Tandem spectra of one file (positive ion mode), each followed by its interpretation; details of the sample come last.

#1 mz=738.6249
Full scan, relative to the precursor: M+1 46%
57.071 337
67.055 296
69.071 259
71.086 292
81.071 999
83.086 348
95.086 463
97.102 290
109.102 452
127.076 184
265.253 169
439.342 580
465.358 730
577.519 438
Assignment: Tentative composition C44H84NO7+. Elutes at 187 s. Collision energy 27.5.
Annotated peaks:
  57.071 C4H9+
  67.055 C5H7+
  69.071 C5H9+
  71.086 C5H11+
  81.071 C6H9+
  83.086 C6H11+
  95.086 C7H11+
  97.102 C7H13+
  109.102 C8H13+
  127.076 C7H11O2+
  265.253 C18H33O+
  439.342 C26H47O5+
  465.358 C28H49O5+

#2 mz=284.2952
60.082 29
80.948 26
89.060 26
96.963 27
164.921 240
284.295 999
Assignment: Tentative composition C18H38NO+. This scan alone may not settle the call. The spectrum may be mixed. Elutes at 238 s. Collision energy 27.5.

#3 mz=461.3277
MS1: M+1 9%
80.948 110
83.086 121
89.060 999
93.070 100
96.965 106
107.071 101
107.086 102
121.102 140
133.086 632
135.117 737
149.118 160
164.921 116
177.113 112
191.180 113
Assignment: By mass alone: 133.086 C6H13O3+, 107.086 C8H11+, 107.071 C4H11O3+, 93.070 C7H9+, 89.060 C4H9O2+, 83.086 C6H11+. Elutes at 190 s. Collision energy 27.5.

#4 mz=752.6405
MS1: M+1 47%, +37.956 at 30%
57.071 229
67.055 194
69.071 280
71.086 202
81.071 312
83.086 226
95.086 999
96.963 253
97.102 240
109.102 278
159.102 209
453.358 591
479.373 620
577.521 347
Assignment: Tentative composition C45H86NO7+. Elutes at 166 s. Collision energy 27.5.
Annotated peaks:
  57.071 C4H9+
  67.055 C5H7+
  69.071 C5H9+
  71.086 C5H11+
  81.071 C6H9+
  83.086 C6H11+
  95.086 C7H11+
  97.102 C7H13+
  109.102 C8H13+
  159.102 C8H15O3+
  453.358 C27H49O5+
  577.521 C37H69O4+

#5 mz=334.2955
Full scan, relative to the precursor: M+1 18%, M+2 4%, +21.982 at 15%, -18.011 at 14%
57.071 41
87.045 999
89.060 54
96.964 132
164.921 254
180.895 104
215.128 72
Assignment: Likely formula C18H36O4 ([M+NH4]+, ion C18H40NO4+). (p = 0.89). Elutes at 246 s. Collision energy 27.5.
Structure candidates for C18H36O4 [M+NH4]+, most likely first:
  2-(2-dodecoxyethoxy)ethyl acetate, CCCCCCCCCCCCOCCOCCOC(C)=O: 0.44
  not listed: 0.56
Annotated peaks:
  57.071 C4H9+
  87.045 C4H7O2+

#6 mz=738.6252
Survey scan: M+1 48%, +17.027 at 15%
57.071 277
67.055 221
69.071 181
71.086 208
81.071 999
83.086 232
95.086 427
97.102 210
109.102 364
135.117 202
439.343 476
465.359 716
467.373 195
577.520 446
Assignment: Tentative composition C44H84NO7+. Elutes at 166 s. Collision energy 27.5.
Annotated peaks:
  57.071 C4H9+
  67.055 C5H7+
  69.071 C5H9+
  71.086 C5H11+
  81.071 C6H9+
  83.086 C6H11+
  95.086 C7H11+
  97.102 C7H13+
  109.102 C8H13+
  439.343 C26H47O5+
  465.359 C28H49O5+
  577.520 C37H69O4+

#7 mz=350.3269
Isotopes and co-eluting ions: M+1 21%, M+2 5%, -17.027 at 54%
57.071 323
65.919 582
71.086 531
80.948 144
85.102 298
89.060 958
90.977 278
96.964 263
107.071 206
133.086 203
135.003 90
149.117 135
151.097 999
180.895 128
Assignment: Likely formula C19H40O4 ([M+NH4]+, ion C19H44NO4+). (p = 0.88). Elutes at 177 s. Collision energy 27.5.
Structure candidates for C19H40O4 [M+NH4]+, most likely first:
  2-[2-(2-tridecoxyethoxy)ethoxy]ethanol, CCCCCCCCCCCCCOCCOCCOCCO: 0.49
  2-[2-(2-tridecan-2-yloxyethoxy)ethoxy]ethanol, CCCCCCCCCCCC(C)OCCOCCOCCO: 0.05
  not listed: 0.46
Annotated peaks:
  57.071 C4H9+
  71.086 C5H11+
  85.102 C6H13+
  107.071 C4H11O3+
  151.097 C6H15O4+

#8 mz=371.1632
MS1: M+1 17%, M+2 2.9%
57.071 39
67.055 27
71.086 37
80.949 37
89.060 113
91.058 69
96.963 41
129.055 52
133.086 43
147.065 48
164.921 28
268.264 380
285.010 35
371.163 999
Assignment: By mass alone: 133.086 C6H13O3+, 129.055 C6H9O3+, 89.060 C4H9O2+, 71.086 C5H11+, 67.055 C5H7+. Elutes at 228 s. Collision energy 27.5.

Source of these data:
Sample origin: Homo sapiens
Mass spectrometer: Thermo Q Exactive Orbitrap
Study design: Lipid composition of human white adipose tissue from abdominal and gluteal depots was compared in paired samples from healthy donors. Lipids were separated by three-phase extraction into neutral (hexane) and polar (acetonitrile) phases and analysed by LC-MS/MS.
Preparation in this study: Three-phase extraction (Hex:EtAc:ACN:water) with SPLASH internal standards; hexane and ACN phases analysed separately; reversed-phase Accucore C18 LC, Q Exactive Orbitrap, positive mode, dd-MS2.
Extract: hexane phase (neutral lipids)
Material: adipose tissue
Clinical group: healthy
Sample metadata: extraction phase: HEX
Dataset: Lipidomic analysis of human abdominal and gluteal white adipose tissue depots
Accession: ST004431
